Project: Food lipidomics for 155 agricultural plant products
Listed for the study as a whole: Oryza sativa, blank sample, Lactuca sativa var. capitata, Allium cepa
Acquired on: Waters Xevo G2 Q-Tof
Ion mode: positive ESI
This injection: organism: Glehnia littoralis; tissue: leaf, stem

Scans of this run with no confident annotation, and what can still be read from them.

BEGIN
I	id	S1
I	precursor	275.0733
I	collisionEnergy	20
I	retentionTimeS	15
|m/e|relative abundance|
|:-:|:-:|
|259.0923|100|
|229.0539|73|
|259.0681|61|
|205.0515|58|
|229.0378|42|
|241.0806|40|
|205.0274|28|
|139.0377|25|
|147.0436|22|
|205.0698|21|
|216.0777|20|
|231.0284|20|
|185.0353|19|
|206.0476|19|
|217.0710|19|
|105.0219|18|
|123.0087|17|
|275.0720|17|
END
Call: Not annotated.

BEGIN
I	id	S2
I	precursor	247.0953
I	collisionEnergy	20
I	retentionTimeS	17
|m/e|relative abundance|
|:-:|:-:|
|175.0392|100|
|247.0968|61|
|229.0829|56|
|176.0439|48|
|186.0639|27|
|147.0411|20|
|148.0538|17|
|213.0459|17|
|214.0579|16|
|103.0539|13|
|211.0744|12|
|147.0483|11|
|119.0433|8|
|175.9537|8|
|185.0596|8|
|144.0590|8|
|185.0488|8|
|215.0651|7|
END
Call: Tentatively Marmesin, CC(C)(O)C1Cc2cc3ccc(=O)oc3cc2O1 or a related isomer (C14H14O4, [M+H]+).

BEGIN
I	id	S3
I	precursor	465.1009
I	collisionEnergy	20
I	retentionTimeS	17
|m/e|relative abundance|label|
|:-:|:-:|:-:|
|303.0509|100|C15H11O7+|
|303.0369|25||
|304.0510|14||
|153.0196|6||
|219.0676|6||
|137.0202|4||
|154.0266|4||
|201.0583|3||
|229.0458|3||
|217.0453|3||
|176.8272|3||
|248.0655|3||
|217.0572|3||
|230.0623|2||
|161.0549|2||
|247.0658|2||
|181.8903|2||
|423.0774|2||
END
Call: Composition C21H21O12+; not identified further. Likely class: Flavonoids. This scan alone may not settle the call. Estimated probability 0.98.
